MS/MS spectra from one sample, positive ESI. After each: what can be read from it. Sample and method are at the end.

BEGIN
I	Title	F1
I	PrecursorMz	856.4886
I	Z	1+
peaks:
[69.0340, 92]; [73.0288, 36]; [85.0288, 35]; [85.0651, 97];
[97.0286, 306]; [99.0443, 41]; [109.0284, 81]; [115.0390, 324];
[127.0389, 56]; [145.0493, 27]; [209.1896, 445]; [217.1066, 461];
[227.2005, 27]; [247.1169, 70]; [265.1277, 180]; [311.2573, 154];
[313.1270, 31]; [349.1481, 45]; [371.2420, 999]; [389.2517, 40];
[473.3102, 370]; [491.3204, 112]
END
Fragments with one fitting formula: 127.0389 C6H7O3+, 115.0390 C5H7O3+, 109.0284 C6H5O2+, 97.0286 C5H5O2+, 85.0651 C5H9O+. No formula scored well. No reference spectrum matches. Observed at 16.3 min.

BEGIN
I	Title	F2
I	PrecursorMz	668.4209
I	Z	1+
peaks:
[69.0340, 154] "C4H5O+"; [81.0338, 150] "C5H5O+"; [83.0859, 47] "C6H11+"; [85.0287, 78] "C4H5O2+";
[85.0649, 43] "C5H9O+"; [97.0286, 282] "C5H5O2+"; [99.0443, 111] "C5H7O2+"; [109.0285, 492] "C6H5O2+";
[115.0390, 392] "C5H7O3+"; [127.0388, 138] "C6H7O3+"; [145.0490, 90] "C6H9O4+"; [163.0600, 151] "C6H11O5+";
[181.0702, 314] "C6H13O6+"; [199.0976, 38]; [205.0695, 76] "C8H13O6+"; [217.1068, 553] "C10H17O5+";
[219.2093, 92]; [237.2208, 169] "C16H29O+"; [255.2314, 183] "C16H31O2+"; [399.2736, 110] "C22H39O6+";
[417.2836, 999] "C22H41O7+"; [435.2946, 313] "C22H43O8+"
END
C32H62NO13+; most likely C32H58O13 as [M+NH4]+. No structure assigned. Observed at 16.3 min.
Structure candidates for C32H58O13 [M+NH4]+, most likely first: CCOC(=O)CCCCCCCC=CCCCCCCC(C)OC1OC(CO)C(O)C(O)C1OC1OC(CO)C(O)C(O)C1O 0.14; CCCCCCCCCCCCCCCCCC(=O)OCC1(OC2OC(CO)C(O)C(O)C2O)OC(CO)C(O)C1OC(C)=O 0.06; CCCCCCCCCCCCCCCCCC(=O)OC1C(O)C(CO)OC1(COC(C)=O)OC1OC(CO)C(O)C(O)C1O 0.05; 6-0-acetyl2-0-octadecanoy 1-alpha ,alpha-trehalose, CCCCCCCCCCCCCCCCCC(=O)OC1C(OC2OC(CO)C(O)C(O)C2O)OC(COC(C)=O)C(O)C1O 0.04; something else 0.71

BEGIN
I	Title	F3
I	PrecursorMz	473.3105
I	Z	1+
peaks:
[57.0705, 999] "C4H9+"; [81.0339, 122] "C5H5O+"; [85.0654, 369] "C5H9O+"; [99.0444, 172] "C5H7O2+";
[109.0287, 458] "C6H5O2+"; [127.0388, 333] "C6H7O3+"; [145.0489, 128] "C6H9O4+"; [187.0590, 73] "C8H11O5+";
[209.1899, 74] "C14H25O+"; [229.1063, 70] "C11H17O5+"; [247.1168, 120] "C11H19O6+"; [289.1270, 712] "C13H21O7+";
[371.2424, 345] "C20H35O6+"
END
Ion formula probably C25H45O8+. Observed at 16.4 min.

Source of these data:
Species: Solanum
Instrument: Q Exactive Plus
Preparation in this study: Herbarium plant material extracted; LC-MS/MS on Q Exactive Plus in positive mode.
Method: positive mode, Q Exactive Plus
Material: herbarium plant specimen
Project: RFA Herbarium Solanum samples 2018
Keywords: Solanum, Herbarium
MassIVE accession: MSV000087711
